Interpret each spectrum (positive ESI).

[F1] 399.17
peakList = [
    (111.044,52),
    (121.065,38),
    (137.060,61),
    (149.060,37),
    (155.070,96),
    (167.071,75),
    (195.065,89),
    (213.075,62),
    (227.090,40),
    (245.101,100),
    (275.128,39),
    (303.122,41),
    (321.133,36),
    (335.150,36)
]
Unassigned. RT 332 s.

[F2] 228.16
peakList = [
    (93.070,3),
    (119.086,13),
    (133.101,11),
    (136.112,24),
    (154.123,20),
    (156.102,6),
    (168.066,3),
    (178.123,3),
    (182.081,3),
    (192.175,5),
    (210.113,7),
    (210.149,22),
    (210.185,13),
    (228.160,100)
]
Low-mass fragments fit 136.112 C9H14N+, 93.070 C7H9+. RT 174 s.

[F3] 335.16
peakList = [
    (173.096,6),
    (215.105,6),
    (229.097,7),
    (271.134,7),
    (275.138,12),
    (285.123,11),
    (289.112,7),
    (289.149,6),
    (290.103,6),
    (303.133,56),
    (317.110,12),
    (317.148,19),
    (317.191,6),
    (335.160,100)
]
Unknown. RT 230 s.

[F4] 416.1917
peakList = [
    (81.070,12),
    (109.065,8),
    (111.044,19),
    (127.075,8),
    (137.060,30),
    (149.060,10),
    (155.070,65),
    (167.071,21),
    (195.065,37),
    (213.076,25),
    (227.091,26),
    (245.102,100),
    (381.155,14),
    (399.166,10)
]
Low-mass fragments fit 81.070 C6H9+. RT 331 s.

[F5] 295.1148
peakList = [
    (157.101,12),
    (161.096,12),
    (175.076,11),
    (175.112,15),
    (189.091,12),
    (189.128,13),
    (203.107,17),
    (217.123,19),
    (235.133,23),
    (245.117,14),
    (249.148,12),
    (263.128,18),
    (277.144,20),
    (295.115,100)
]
No confident match or formula. RT 456 s.

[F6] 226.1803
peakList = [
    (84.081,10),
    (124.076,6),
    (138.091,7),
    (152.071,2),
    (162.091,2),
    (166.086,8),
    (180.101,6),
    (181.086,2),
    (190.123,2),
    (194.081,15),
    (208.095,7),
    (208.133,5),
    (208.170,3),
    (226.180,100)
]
Low-mass fragments fit 124.076 C7H10NO+, 84.081 C5H10N+. Often a marker: 84.081 (lysine or pipecolate immonium); isomers are possible. RT 203 s.

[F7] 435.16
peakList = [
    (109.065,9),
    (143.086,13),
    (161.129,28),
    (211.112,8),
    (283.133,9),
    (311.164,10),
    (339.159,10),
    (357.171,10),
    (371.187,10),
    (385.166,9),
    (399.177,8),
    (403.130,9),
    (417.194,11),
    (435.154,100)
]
Low-mass fragments fit 143.086 C11H11+, 109.065 C7H9O+. RT 425 s.

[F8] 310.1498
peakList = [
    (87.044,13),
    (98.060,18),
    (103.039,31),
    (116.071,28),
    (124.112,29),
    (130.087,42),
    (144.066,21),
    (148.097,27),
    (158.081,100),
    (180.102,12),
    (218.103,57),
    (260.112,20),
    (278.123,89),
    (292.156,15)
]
Low-mass fragments fit 148.097 C6H14NO3+, 144.066 C6H10NO3+, 116.071 C5H10NO2+, 103.039 C4H7O3+, 87.044 C4H7O2+. RT 40 s.

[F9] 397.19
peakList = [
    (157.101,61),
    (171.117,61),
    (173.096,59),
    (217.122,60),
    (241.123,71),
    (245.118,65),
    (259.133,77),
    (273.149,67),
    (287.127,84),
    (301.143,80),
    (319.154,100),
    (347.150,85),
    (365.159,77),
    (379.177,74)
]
Probably not a sample metabolite as such: calcium adduct ion, CaC16H36NO5Cl+. RT 433 s.

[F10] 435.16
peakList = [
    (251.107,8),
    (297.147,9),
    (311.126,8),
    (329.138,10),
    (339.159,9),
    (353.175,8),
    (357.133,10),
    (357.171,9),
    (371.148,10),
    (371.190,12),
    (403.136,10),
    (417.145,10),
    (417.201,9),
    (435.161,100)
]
Reads as metal adduct ion. RT 369 s.

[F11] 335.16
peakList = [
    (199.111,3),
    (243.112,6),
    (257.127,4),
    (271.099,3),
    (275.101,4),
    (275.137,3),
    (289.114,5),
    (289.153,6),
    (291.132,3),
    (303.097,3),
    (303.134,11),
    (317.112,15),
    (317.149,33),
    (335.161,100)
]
Unknown. RT 178 s.

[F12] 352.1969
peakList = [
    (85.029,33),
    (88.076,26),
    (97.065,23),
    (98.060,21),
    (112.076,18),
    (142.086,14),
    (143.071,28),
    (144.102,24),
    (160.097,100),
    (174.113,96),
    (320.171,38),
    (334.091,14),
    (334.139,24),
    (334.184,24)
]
Low-mass fragments fit 160.097 C7H14NO3+, 143.071 C7H11O3+, 88.076 C4H10NO+, 85.029 C4H5O2+. RT 139 s.

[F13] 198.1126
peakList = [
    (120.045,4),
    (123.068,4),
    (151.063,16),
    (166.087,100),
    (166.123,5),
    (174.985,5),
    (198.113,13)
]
No annotation. RT 123 s.

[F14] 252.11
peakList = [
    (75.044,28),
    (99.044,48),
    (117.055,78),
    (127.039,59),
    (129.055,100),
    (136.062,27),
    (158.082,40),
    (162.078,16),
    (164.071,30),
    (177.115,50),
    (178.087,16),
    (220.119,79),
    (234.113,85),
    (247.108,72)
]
Low-mass fragments fit 158.082 C7H12NO3+, 117.055 C5H9O3+, 75.044 C3H7O2+. RT 57 s.

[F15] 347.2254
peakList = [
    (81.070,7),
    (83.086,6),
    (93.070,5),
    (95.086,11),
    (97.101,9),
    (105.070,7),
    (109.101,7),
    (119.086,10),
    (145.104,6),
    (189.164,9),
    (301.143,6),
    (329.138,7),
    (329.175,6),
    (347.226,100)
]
Low-mass fragments fit 119.086 C9H11+, 109.101 C8H13+, 105.070 C8H9+, 97.101 C7H13+, 95.086 C7H11+, 93.070 C7H9+, 83.086 C6H11+, 81.070 C6H9+. RT 382 s.

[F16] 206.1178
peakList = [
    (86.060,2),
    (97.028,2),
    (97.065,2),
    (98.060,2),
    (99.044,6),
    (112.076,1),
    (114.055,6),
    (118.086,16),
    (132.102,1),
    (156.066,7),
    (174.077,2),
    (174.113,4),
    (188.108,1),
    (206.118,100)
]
Low-mass fragments fit 114.055 C5H8NO2+, 86.060 C4H8NO+. RT 63 s.

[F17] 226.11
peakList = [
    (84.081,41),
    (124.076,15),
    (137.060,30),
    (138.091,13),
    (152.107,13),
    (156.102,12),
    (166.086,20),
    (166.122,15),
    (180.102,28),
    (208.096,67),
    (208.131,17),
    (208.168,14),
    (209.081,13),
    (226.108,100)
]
Low-mass fragments fit 84.081 C5H10N+. Often a marker: 84.081 (lysine or pipecolate immonium); isomers are possible. RT 188 s.

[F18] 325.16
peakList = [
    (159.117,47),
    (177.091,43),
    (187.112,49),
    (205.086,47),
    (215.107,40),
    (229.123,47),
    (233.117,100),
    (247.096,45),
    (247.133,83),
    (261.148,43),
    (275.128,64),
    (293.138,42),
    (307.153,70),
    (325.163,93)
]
Probably not a sample metabolite as such: calcium adduct ion, CaC12H31NO4S+. RT 405 s.

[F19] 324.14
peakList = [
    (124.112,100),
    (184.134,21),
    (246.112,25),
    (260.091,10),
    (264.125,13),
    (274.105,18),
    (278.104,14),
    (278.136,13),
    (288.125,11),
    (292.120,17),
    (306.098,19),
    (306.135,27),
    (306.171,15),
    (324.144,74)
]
Low-mass fragments fit 124.112 C8H14N+. RT 213 s.

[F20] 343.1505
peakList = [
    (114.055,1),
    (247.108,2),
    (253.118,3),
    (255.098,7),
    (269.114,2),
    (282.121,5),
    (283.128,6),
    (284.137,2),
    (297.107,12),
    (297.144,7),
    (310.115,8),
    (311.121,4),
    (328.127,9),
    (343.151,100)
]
Low-mass fragments fit 114.055 C5H8NO2+. RT 41 s.

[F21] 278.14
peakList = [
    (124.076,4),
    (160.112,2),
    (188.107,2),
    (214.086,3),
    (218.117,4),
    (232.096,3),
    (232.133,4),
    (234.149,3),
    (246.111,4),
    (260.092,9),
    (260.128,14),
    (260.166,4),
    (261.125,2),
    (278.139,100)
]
Low-mass fragments fit 160.112 C11H14N+. RT 184 s.

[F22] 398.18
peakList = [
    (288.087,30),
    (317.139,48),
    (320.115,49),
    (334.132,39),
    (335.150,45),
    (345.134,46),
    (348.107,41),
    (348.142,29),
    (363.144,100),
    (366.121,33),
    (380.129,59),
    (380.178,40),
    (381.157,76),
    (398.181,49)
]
Unassigned. RT 283 s.

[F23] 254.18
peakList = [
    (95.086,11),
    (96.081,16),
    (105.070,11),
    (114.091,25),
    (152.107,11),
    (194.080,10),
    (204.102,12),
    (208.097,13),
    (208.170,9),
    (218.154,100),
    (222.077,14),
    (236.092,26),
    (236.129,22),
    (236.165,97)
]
Unassigned. RT 215 s.

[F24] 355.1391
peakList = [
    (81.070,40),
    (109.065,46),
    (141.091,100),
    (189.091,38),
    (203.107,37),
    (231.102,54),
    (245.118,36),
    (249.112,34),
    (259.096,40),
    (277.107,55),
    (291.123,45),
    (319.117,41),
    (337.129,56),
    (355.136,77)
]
Low-mass fragments fit 81.070 C6H9+. RT 308 s.

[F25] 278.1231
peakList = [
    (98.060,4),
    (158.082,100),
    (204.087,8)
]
Low-mass fragments fit 158.082 C7H12NO3+. RT 147 s.

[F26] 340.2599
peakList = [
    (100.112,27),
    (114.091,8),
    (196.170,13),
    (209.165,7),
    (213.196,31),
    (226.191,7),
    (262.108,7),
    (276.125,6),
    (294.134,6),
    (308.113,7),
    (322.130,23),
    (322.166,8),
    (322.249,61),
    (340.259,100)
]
Low-mass fragments fit 100.112 C6H14N+. RT 235 s.

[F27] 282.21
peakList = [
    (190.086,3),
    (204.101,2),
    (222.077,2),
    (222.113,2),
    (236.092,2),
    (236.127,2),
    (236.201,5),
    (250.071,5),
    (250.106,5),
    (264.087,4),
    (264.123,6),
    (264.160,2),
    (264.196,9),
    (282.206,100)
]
No annotation. RT 226 s.

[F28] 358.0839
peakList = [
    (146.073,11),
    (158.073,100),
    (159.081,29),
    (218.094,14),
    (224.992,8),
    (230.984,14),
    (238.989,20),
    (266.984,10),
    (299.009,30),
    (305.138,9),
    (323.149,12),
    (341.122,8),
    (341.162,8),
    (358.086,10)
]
Probably not a sample metabolite as such: calcium adduct ion, CaC10H24NO8S+. RT 324 s.

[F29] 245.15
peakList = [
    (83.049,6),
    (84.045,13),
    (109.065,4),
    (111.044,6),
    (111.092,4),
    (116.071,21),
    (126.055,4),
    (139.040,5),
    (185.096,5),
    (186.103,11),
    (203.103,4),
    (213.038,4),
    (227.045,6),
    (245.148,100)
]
Low-mass fragments fit 116.071 C5H10NO2+, 111.092 C6H11N2+, 84.045 C4H6NO+, 83.049 C5H7O+. Often a marker: 84.045 (glutamate or glutamine fragment); isomers are possible. RT 55 s.

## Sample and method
Source given for the study: environmental samples
MS platform: Q Exactive
Extract: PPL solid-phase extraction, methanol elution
Material: seawater dissolved organic matter
Method: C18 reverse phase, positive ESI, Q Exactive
Latitude and longitude as deposited: 34.85 N, 121.45 W
Dataset: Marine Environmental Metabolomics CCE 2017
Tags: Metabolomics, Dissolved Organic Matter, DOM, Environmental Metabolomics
